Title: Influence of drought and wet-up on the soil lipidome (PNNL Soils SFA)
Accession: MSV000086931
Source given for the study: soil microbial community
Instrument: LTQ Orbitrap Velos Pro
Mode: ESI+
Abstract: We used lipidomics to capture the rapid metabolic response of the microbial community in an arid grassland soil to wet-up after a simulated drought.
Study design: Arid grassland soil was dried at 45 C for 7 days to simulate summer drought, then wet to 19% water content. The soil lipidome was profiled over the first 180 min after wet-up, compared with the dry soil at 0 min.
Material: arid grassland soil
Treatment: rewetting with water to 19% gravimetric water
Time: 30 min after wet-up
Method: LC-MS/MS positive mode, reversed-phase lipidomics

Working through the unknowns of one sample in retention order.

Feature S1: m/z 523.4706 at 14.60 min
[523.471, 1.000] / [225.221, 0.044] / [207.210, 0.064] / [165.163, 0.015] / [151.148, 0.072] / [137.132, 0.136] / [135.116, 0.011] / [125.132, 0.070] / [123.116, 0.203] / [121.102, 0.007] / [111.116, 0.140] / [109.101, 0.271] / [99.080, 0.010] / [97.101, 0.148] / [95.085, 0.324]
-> Best ion formula, uncertain: C33H63O4+.
Peak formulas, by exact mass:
  523.471: C33H63O4+ precursor
  225.221: C15H29O+
  207.210: C15H27+
  165.163: C12H21+
  151.148: C11H19+
  137.132: C10H17+
  125.132: C9H17+
  123.116: C9H15+
  111.116: C8H15+
  109.101: C8H13+
  97.101: C7H13+
  95.085: C7H11+

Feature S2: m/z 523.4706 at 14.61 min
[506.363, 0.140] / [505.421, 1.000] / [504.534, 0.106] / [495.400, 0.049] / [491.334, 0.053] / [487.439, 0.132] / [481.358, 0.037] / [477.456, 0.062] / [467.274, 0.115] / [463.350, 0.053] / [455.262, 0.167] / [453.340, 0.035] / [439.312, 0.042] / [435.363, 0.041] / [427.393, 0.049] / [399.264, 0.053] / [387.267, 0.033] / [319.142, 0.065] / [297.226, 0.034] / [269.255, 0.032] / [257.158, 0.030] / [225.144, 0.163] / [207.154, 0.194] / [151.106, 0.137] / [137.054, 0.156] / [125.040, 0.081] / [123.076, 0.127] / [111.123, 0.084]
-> Composition C33H63O4+; not identified further. This scan alone may not settle the call.

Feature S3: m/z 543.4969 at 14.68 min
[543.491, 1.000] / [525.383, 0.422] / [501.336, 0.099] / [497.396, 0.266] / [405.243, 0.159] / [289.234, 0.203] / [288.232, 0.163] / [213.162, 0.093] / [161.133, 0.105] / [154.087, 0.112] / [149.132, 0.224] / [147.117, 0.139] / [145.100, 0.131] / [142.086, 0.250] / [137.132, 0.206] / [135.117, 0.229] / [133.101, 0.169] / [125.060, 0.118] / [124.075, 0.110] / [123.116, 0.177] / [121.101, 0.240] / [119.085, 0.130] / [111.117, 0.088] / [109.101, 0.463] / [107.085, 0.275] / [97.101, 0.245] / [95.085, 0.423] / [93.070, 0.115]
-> Low-mass fragments fit 161.133 C12H17+, 149.132 C11H17+, 145.100 C11H13+, 142.086 C7H12NO2+, 137.132 C10H17+, 135.117 C10H15+, 133.101 C10H13+, 123.116 C9H15+, 121.101 C9H13+, 119.085 C9H11+, 111.117 C8H15+, 109.101 C8H13+, 107.085 C8H11+, 97.101 C7H13+, 95.085 C7H11+, 93.070 C7H9+.

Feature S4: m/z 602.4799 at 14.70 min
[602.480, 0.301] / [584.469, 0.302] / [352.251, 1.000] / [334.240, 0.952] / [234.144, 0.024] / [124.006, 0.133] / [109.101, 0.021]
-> Best ion formula, uncertain: C34H68NO5S+. This scan alone may not settle the call.
Structure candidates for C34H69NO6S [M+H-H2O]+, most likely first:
  Sulfobacin A, CC(C)CCCCCCCCCCCC(O)CC(=O)NC(CS(=O)(=O)O)C(O)CCCCCCCCCCCC(C)C 0.14
  other 0.86
Peak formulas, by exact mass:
  602.480: C34H68NO5S+ precursor
  584.469: C34H66NO4S+ loss of H2O
  352.251: C17H38NO4S+
  334.240: C17H36NO3S+
  124.006: C2H6NO3S+

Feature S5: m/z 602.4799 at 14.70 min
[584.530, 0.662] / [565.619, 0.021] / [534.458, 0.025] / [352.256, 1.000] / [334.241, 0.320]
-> Best ion formula, uncertain: C34H68NO5S+. Much of the strong signal is not assigned to this ion.

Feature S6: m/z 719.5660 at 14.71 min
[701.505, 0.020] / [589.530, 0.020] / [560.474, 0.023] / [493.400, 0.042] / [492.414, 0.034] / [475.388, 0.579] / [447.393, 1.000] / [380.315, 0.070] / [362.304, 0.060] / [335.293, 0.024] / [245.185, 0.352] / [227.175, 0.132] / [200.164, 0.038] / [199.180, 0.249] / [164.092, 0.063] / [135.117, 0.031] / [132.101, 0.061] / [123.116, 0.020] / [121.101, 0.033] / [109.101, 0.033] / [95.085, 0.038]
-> Tentative formulas, best first: C39H80N2O7P+ 0.35. Low-mass fragments fit 132.101 C6H14NO2+.

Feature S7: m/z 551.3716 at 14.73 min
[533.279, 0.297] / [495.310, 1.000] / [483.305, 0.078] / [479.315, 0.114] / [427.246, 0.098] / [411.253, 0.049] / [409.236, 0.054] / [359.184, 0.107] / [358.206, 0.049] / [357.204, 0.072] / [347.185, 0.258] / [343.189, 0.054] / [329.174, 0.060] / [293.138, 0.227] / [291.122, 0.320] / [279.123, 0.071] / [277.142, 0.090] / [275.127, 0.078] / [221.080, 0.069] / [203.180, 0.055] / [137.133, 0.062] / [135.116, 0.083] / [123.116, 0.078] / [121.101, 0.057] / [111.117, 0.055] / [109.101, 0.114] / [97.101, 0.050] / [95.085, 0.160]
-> Tentative formulas, best first: C35H51O5+ 0.71. Assuming C35H51O5+: fragments: 495.310 C31H43O5+, 479.315 C31H43O4+, 427.246 C26H35O5+, 411.253 C26H35O4+, 409.236 C26H33O4+, 359.184 C21H27O5+, 357.204 C22H29O4+, 347.185 C20H27O5+, 343.189 C21H27O4+, 329.174 C20H25O4+, 293.138 C16H21O5+, 291.122 C16H19O5+, 279.123 C15H19O5+, 277.142 C16H21O4+, 275.127 C16H19O4+, 221.080 C12H13O4+, 203.180 C15H23+, 137.133 C10H17+, 135.116 C10H15+, 123.116 C9H15+, 121.101 C9H13+, 111.117 C8H15+, 109.101 C8H13+, 97.101 C7H13+, 95.085 C7H11+. Losses from the precursor: C4H8 to 495.310.

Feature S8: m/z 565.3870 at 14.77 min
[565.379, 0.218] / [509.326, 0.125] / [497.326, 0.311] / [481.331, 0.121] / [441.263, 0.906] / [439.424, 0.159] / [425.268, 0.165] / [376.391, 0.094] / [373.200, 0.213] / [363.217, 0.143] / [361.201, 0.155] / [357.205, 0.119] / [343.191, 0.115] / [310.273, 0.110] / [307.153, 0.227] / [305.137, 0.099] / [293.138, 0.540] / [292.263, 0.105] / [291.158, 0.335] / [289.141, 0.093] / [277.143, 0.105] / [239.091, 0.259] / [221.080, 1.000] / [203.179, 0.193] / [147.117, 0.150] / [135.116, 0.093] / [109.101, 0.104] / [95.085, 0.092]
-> Ion C36H53O5+, likely [M+H]+ of C36H52O5; structure open.
Structure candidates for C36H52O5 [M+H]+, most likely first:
  CCC(C)C(=O)C12C(=O)C3=C(OC(C)(C)C4OC34)C(CC=C(C)C)(CC(CC=C(C)C)C1(C)CCC=C(C)C)C2=O (in silico) 0.11
  C=C(C)C=CCC1(C)C(CC=C(C)C)CC2(CC=C(C)C)C(=O)C3=C(OC(C(C)(C)O)C3)C1(C(=O)C(C)CC)C2=O (in silico) 0.03
  other 0.86
Peak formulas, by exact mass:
  509.326: C32H45O5+ loss of C4H8
  497.326: C31H45O5+ loss of C5H8
  481.331: C31H45O4+ loss of C5H8O
  441.263: C27H37O5+ loss of C9H16
  425.268: C27H37O4+ loss of C9H16O
  373.200: C22H29O5+ loss of C14H24
  363.217: C21H31O5+
  361.201: C21H29O5+
  357.205: C22H29O4+
  343.191: C21H27O4+
  307.153: C17H23O5+
  305.137: C17H21O5+
  293.138: C16H21O5+
  291.158: C17H23O4+
  277.143: C16H21O4+
  239.091: C12H15O5+
  221.080: C12H13O4+
  203.179: C15H23+
  147.117: C11H15+
  135.116: C10H15+
  109.101: C8H13+
  95.085: C7H11+

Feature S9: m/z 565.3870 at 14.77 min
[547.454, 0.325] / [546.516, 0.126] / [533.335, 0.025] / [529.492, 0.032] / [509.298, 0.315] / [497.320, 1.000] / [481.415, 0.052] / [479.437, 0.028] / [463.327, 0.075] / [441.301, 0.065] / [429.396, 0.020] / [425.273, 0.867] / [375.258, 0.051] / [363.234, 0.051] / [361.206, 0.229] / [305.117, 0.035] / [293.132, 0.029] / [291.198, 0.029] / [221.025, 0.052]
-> Best ion formula, uncertain: C36H53O5+. This scan alone may not settle the call. Much of the strong signal is not assigned to this ion.

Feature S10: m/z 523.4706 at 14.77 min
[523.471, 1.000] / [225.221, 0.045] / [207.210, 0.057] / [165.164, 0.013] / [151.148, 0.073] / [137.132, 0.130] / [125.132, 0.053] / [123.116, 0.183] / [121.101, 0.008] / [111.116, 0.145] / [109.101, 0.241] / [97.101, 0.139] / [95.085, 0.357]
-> Best ion formula, uncertain: C33H63O4+.
Peak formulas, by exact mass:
  523.471: C33H63O4+ precursor
  225.221: C15H29O+
  207.210: C15H27+
  151.148: C11H19+
  137.132: C10H17+
  125.132: C9H17+
  123.116: C9H15+
  111.116: C8H15+
  109.101: C8H13+
  97.101: C7H13+
  95.085: C7H11+

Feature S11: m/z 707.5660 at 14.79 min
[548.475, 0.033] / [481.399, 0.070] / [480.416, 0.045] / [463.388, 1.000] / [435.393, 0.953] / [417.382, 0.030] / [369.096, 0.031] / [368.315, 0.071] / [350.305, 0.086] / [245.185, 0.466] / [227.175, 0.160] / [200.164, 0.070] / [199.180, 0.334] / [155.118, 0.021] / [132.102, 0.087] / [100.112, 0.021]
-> Tentative formulas, best first: C38H80N2O7P+ 0.18. Low-mass fragments fit 132.102 C6H14NO2+.

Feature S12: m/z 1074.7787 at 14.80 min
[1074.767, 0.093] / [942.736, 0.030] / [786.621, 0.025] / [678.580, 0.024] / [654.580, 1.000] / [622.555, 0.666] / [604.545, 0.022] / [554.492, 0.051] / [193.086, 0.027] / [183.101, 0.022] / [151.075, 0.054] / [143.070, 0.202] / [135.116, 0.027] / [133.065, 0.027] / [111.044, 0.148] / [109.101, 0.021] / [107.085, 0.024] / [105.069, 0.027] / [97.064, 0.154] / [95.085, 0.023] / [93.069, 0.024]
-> Low-mass fragments fit 143.070 C7H11O3+, 111.044 C6H7O2+.

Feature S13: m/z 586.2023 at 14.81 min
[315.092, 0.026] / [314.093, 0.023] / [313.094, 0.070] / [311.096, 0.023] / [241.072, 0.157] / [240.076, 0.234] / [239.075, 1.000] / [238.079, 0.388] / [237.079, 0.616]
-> Tentative formulas, best first: C31H33NNaO9+ 0.10.

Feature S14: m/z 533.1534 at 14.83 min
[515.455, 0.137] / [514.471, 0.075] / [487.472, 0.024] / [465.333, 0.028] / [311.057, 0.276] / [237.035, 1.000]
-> Tentative formulas, best first: C28H25N2O9+ 0.10.

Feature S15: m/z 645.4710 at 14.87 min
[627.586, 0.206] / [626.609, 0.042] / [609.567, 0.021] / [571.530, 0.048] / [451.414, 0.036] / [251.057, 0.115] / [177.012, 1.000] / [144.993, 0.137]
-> Best ion formula, uncertain: C39H65O7+. This scan alone may not settle the call. Much of the strong signal is not assigned to this ion.

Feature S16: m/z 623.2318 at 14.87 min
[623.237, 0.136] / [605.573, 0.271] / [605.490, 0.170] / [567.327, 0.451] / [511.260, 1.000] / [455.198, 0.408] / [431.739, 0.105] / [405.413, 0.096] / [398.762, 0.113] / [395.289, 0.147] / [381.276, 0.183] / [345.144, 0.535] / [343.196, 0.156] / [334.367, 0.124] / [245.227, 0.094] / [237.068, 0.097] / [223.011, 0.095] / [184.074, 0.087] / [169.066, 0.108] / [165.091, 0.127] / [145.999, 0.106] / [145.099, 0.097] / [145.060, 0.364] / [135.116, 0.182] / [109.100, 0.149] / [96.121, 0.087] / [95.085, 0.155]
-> Low-mass fragments fit 165.091 C10H13O2+, 145.060 C5H9N2O3+, 135.116 C10H15+, 95.085 C7H11+.

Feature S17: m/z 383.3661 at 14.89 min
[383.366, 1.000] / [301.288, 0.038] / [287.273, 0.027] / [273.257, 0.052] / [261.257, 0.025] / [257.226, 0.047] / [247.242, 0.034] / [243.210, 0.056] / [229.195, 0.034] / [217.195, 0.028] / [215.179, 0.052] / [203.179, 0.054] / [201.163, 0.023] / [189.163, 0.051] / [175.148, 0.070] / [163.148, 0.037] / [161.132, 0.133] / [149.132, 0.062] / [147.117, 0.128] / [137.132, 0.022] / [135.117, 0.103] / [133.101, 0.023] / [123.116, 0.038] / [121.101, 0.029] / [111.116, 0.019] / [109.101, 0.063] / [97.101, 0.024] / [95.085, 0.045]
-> Composition C28H47+; not identified further. Class: Steroids and steroid derivatives.
Structure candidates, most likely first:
  Campesterol, CC(C)C(C)CCC(C)C1CCC2C3CC=C4CC(O)CCC4(C)C3CCC12C as [M+H-H2O]+ 0.30
  6alpha-hydroxycampestanol, CC(C)C(C)CCC(C)C1CCC2C3CC(O)C4CC(O)CCC4(C)C3CCC12C as [M+H-2H2O]+ 0.04
  other 0.66
Peak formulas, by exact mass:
  383.366: C28H47+ precursor
  301.288: C22H37+ loss of C6H10
  287.273: C21H35+ loss of C7H12
  273.257: C20H33+ loss of C8H14
  261.257: C19H33+ loss of C9H14
  257.226: C19H29+ loss of C9H18
  247.242: C18H31+ loss of C10H16
  243.210: C18H27+ loss of C10H20
  229.195: C17H25+ loss of C11H22
  217.195: C16H25+ loss of C12H22
  215.179: C16H23+ loss of C12H24
  203.179: C15H23+ loss of C13H24
  201.163: C15H21+ loss of C13H26
  189.163: C14H21+ loss of C14H26
  175.148: C13H19+
  163.148: C12H19+
  161.132: C12H17+
  149.132: C11H17+
  147.117: C11H15+
  137.132: C10H17+
  135.117: C10H15+
  133.101: C10H13+
  123.116: C9H15+
  121.101: C9H13+
  111.116: C8H15+
  109.101: C8H13+
  97.101: C7H13+
  95.085: C7H11+

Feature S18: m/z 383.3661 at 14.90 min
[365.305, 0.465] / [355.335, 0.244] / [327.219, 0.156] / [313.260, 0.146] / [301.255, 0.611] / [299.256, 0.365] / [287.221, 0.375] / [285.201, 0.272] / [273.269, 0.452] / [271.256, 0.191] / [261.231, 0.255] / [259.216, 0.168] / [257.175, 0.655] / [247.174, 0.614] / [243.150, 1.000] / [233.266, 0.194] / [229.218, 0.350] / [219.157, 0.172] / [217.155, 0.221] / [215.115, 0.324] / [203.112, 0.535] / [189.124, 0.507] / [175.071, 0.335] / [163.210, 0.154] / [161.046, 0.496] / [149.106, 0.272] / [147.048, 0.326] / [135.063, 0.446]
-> Composition C28H47+; not identified further. This scan alone may not settle the call. Much of the strong signal is not assigned to this ion.

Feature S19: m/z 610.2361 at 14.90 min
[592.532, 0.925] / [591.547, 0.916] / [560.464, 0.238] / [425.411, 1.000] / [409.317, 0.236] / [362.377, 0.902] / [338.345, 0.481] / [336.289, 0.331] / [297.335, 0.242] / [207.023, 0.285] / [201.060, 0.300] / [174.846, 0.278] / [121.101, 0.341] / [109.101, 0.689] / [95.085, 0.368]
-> Low-mass fragments fit 121.101 C9H13+, 109.101 C8H13+, 95.085 C7H11+.
